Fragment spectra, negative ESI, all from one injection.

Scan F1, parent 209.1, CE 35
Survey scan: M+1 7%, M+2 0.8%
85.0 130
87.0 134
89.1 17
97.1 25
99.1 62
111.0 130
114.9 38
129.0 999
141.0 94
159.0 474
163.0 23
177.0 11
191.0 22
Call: Ion formula probably C7H13O7-. This ion alone may not settle the call. tR 6.9 min.

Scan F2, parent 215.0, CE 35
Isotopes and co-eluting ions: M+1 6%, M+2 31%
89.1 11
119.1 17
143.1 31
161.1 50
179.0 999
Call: Ion formula probably C6H12ClO6-. This ion alone may not settle the call. tR 6.2 min.

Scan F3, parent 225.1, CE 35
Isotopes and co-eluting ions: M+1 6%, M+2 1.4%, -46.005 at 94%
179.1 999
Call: Ion formula probably C7H13O8-. This ion alone may not settle the call. tR 6.8 min.

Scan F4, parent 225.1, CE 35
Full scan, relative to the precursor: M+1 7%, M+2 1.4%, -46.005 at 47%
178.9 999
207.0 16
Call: Ion formula probably C7H13O8-. A better scan would help confirm this. tR 6.2 min.

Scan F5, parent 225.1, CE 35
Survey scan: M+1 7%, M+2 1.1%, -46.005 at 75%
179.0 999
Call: Ion formula probably C7H13O8-. This ion alone may not settle the call. tR 6.9 min.

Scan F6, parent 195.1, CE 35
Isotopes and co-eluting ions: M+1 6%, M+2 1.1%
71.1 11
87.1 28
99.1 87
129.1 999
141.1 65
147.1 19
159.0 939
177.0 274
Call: Ion formula probably C6H11O7-. A better scan would help confirm this. tR 6.0 min.

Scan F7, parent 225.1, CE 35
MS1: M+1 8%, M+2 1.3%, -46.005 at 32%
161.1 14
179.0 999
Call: Ion formula probably C7H13O8-. A better scan would help confirm this. tR 6.1 min.

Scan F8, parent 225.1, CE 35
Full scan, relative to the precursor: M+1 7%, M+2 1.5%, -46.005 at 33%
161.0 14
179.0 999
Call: Ion formula probably C7H13O8-. This ion alone may not settle the call. tR 6.1 min.

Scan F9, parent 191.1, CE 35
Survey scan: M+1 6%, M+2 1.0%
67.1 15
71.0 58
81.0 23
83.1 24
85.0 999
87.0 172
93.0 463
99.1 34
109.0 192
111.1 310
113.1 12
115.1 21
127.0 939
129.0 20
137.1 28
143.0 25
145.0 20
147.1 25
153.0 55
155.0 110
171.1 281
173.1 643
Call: Ion formula probably C7H11O6-. A better scan would help confirm this. tR 6.7 min.

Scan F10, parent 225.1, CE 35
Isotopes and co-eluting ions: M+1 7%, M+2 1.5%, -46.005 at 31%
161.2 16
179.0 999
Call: Ion formula probably C7H13O8-. This ion alone may not settle the call. tR 6.1 min.

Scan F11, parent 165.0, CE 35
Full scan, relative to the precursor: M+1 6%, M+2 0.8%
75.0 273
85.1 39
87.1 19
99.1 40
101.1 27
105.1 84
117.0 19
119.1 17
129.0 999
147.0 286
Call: The ion is C5H9O6-. A better scan would help confirm this. tR 6.2 min.

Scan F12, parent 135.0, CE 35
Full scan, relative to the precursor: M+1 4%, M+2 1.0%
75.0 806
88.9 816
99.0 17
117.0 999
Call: The ion is C4H7O5-. A better scan would help confirm this. tR 6.4 min.

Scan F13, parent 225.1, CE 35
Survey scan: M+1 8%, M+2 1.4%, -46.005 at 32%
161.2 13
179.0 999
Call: Ion formula probably C7H13O8-. This ion alone may not settle the call. tR 6.0 min.

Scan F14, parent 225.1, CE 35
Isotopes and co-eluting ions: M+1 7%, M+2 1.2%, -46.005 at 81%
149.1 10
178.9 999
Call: Ion formula probably C7H13O8-. This ion alone may not settle the call. tR 6.9 min.

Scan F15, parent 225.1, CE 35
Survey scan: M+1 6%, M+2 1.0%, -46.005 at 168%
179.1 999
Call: Ion formula probably C7H13O8-. This ion alone may not settle the call. tR 7.0 min.

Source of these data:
Listed for the study as a whole: Jatropha curcas, blank sample
Acquired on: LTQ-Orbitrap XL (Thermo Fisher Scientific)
Run details: organism: Jatropha curcas; isolate: KDRI2022_SE15_JC0004; tissue: fruit
Dataset: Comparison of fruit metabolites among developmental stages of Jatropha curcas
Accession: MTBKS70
